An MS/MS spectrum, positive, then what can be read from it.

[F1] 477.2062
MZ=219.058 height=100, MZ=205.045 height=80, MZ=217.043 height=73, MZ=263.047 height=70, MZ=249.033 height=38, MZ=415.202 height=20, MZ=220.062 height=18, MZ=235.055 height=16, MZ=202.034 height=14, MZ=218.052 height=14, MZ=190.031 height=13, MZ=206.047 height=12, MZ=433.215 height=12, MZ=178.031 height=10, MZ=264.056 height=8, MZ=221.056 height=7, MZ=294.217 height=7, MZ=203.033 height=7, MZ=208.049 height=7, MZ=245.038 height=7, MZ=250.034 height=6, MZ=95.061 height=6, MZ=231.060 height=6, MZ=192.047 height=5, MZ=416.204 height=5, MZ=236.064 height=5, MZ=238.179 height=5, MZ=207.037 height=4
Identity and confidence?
Losses from the precursor: CO2 to 433.215. Fragments with one fitting formula: 95.061 C5H7N2+. RT = 4.5 min

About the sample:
Instrument: maXis
Material: synthetic N-acyl amide mixture from C20:2 fatty acid
Run type: standard
Method: LC-MS/MS positive mode, maXis Q-ToF
Data set: Synthetic mixtures of acyl amides
Repository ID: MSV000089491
